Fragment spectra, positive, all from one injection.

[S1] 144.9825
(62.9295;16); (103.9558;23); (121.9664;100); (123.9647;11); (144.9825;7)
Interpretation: Likely inorganic or metal-containing ion. Confidence 0.80. Retention time: 3.6 min.

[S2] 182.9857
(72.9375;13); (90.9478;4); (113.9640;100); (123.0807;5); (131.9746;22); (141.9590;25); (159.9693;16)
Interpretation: Likely inorganic or metal-containing ion. Confidence 0.80. Retention time: 3.6 min.

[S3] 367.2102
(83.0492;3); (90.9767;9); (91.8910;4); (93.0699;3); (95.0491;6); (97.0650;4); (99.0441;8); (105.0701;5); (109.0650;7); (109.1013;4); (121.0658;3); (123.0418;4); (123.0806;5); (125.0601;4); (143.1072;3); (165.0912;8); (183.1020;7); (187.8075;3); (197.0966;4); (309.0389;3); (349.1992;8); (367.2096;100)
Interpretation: Precursor loses H2O to 349.1992. Low-mass fragments fit 143.1072 C8H15O2+, 125.0601 C7H9O2+, 123.0806 C8H11O+, 109.1013 C8H13+, 109.0650 C7H9O+, 105.0701 C8H9+, 99.0441 C5H7O2+, 97.0650 C6H9O+, 93.0699 C7H9+, 83.0492 C5H7O+. Retention time: 3.7 min.

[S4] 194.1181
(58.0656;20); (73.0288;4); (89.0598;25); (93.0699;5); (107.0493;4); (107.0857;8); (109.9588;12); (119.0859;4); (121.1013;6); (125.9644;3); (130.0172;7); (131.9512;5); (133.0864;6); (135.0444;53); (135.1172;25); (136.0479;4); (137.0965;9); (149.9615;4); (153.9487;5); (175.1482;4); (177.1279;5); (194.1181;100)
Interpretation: Ion formula probably C11H16NO2+. Confidence 0.80. Retention time: 3.7 min.
Chance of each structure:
  (3-carboxyphenyl)methyl-trimethylazanium, C[N+](C)(C)Cc1cccc(C(=O)O)c1 as [M]+ (30%)
  (4-carboxyphenyl)methyl-trimethylazanium, C[N+](C)(C)Cc1ccc(C(=O)O)cc1 as [M]+ (17%)
  1,3-Benzodioxolylbutanamine, CCC(N)Cc1ccc2c(c1)OCO2 as [M+H]+ (7%)
  none of these (46%)
Assigned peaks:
  58.0656: C3H8N+
  73.0288: C3H5O2+
  93.0699: C7H9+
  107.0493: C7H7O+ (loss of C4H9NO)
  107.0857: C8H11+ (loss of C3H5NO2)
  119.0859: C9H11+ (loss of C2H5NO2)
  121.1013: C9H13+ (loss of C2H3NO2)
  135.0444: C8H7O2+ (loss of C3H9N)
  135.1172: C10H15+ (loss of CHNO2)
  137.0965: C9H13O+ (loss of C2H3NO)
  194.1181: C11H16NO2+ (precursor)

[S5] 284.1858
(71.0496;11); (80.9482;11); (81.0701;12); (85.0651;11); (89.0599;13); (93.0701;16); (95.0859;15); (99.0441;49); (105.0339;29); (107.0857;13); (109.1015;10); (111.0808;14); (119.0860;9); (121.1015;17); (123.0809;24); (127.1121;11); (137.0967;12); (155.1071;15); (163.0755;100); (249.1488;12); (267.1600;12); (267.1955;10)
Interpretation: Ion formula probably C15H26NO4+. Confidence 0.87. Retention time: 3.8 min.
Chance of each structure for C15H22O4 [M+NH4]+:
  4,8-Dihydroxyeudesm-7(11)-en-12,8-olide, CC1=C2CC3C(C)(O)CCCC3(C)CC2(O)OC1=O (19%)
  CC12CCC(O)C(C)(C)C1CCC1=C2C(O)OC1=O (4%)
  6beta,8beta-Dihydroxyeremophilenolide, CC1=C2C(O)C3(C)C(C)CCCC3CC2(O)OC1=O (3%)
  none of these (74%)
Assigned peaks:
  71.0496: C4H7O+
  81.0701: C6H9+
  85.0651: C5H9O+
  93.0701: C7H9+
  95.0859: C7H11+
  99.0441: C5H7O2+
  105.0339: C7H5O+
  107.0857: C8H11+
  109.1015: C8H13+
  111.0808: C7H11O+
  119.0860: C9H11+
  121.1015: C9H13+
  123.0809: C8H11O+
  127.1121: C8H15O+
  137.0967: C9H13O+
  155.1071: C9H15O2+
  249.1488: C15H21O3+ (loss of H2O + NH3)
  267.1600: C15H23O4+ (loss of NH3)

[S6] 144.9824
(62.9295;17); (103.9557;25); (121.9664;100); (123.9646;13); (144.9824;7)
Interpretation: Likely inorganic or metal-containing ion. Confidence 0.80. Retention time: 3.8 min.

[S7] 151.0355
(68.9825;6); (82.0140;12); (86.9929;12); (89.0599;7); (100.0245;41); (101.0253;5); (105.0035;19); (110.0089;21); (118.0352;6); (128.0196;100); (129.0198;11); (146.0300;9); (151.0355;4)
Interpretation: Probably not a sample metabolite as such: magnesium adduct ion, MgC5H7N2O2+. Confidence 0.79. Retention time: 3.9 min.

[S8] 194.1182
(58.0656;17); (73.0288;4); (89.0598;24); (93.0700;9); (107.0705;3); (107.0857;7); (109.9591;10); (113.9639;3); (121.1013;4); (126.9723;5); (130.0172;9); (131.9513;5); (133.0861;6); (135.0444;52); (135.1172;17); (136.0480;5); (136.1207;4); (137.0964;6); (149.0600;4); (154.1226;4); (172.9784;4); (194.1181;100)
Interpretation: Ion C11H16NO2+, likely [M+H]+ of C11H15NO2; structure open. This scan alone may not settle the call. Confidence 0.76. Retention time: 4.0 min.
Assigned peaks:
  58.0656: C3H8N+
  73.0288: C3H5O2+
  93.0700: C7H9+
  107.0857: C8H11+ (loss of C3H5NO2)
  121.1013: C9H13+ (loss of C2H3NO2)
  135.0444: C8H7O2+ (loss of C3H9N)
  135.1172: C10H15+ (loss of CHNO2)
  137.0964: C9H13O+ (loss of C2H3NO)
  149.0600: C9H9O2+ (loss of C2H7N)
  194.1181: C11H16NO2+ (precursor)

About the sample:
Organism or sample type: Homo sapiens
Mass spectrometer: Q Exactive
Study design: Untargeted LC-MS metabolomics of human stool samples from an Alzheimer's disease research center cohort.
Material: stool
Study: U19 Stanford ADRC Samples
